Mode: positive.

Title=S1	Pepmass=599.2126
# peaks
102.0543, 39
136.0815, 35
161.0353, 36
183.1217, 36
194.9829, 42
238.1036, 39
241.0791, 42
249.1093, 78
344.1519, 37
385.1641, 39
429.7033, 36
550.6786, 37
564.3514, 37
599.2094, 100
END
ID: Small ions: 102.0543 C4H8NO2+. Eluted at 174 s.

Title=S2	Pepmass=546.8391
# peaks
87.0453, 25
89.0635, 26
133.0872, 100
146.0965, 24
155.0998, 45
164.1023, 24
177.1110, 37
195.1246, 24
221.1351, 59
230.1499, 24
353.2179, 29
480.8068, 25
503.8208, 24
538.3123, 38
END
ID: Small ions: 146.0965 C10H12N+, 87.0453 C4H7O2+. Eluted at 216 s.

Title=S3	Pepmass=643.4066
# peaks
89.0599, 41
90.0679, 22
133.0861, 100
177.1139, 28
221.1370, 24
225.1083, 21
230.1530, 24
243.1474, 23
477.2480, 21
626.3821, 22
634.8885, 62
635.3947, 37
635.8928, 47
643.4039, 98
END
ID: Neutral losses: NH3 to 626.3821. Small ions: 89.0599 C4H9O2+. Possible markers: 89.0599 (polyethylene glycol unit). Eluted at 223 s.

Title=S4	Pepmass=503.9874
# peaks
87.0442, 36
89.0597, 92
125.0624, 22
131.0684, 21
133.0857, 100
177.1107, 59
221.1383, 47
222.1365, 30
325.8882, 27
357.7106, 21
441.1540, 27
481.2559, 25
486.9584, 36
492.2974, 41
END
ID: Neutral losses: NH3 to 486.9584. Small ions: 89.0597 C4H9O2+, 87.0442 C4H7O2+. Possible markers: 89.0597 (polyethylene glycol unit). Eluted at 224 s.

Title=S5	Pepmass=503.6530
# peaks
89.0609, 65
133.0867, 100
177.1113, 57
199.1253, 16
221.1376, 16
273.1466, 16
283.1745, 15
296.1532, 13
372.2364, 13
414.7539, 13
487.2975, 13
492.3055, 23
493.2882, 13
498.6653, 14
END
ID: Small ions: 89.0609 C4H9O2+. Possible markers: 89.0609 (polyethylene glycol unit). Eluted at 225 s.

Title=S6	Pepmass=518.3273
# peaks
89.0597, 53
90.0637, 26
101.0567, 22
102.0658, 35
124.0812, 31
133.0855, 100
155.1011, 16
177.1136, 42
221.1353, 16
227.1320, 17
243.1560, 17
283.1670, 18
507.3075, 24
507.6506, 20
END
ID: Small ions: 89.0597 C4H9O2+. Possible markers: 89.0597 (polyethylene glycol unit). Eluted at 226 s.

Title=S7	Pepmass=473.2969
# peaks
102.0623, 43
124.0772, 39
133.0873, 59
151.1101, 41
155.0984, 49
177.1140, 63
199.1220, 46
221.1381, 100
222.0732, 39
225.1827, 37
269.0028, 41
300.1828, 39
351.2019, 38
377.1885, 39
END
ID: Not annotated. Eluted at 230 s.

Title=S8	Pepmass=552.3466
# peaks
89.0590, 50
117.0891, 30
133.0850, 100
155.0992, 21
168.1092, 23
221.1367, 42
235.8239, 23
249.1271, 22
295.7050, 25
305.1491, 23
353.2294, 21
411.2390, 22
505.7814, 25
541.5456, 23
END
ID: Small ions: 89.0590 C4H9O2+. Possible markers: 89.0590 (polyethylene glycol unit). Eluted at 237 s.

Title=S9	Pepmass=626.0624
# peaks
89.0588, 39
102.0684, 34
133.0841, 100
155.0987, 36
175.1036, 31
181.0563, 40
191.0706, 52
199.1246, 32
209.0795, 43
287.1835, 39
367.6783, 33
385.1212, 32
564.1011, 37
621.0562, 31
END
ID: Small ions: 89.0588 C4H9O2+. Possible markers: 89.0588 (polyethylene glycol unit). Eluted at 243 s.

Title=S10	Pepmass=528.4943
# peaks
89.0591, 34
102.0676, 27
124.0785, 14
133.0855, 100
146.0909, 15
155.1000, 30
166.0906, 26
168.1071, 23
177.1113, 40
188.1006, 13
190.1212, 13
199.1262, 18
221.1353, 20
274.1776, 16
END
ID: Small ions: 146.0909 C5H12N3O2+, 89.0591 C4H9O2+. Possible markers: 89.0591 (polyethylene glycol unit). Eluted at 263 s.

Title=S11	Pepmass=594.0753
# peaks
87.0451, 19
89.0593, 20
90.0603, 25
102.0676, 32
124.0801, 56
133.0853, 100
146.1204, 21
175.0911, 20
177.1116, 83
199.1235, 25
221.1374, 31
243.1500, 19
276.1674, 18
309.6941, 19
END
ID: Small ions: 89.0593 C4H9O2+, 87.0451 C4H7O2+. Possible markers: 89.0593 (polyethylene glycol unit). Eluted at 276 s.

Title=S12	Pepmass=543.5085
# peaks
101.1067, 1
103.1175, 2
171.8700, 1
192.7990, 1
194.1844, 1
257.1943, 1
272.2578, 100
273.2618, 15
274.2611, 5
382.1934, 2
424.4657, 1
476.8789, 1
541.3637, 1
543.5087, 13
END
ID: Possibly a dimer of the ion at 272.2578. Candidate ion formulas, none certain: C32H67N2O4+ 0.17. Eluted at 299 s.

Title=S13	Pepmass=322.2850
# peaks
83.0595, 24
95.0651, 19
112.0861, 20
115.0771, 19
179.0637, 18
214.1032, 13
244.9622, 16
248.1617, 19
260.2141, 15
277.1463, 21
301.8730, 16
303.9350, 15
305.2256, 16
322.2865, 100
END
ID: Best ion formula, uncertain: C19H36N3O+. Much of the strong signal is not assigned to this ion. Eluted at 325 s.

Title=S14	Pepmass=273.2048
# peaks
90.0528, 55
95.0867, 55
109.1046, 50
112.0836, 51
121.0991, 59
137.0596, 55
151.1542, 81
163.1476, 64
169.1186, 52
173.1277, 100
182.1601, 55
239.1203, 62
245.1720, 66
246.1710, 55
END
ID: Neutral losses: C2H4 to 245.1720. Small ions: 95.0867 C7H11+. Eluted at 356 s.

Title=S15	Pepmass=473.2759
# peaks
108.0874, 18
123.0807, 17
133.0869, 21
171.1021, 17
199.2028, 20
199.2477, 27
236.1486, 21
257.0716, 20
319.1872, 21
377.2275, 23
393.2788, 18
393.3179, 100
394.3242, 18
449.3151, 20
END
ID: Best ion formula, uncertain: C21H45O9S+. This ion alone may not settle the call. Much of the strong signal is not assigned to this ion. Eluted at 360 s.

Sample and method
Organism or sample type: Homo sapiens
Instrument: maXis
Run details: material: skin swab, Face; method: C18 positive ESI, maXis Q-TOF; clinical group: healthy; time: week 9; treatment: personal products resumed
Title: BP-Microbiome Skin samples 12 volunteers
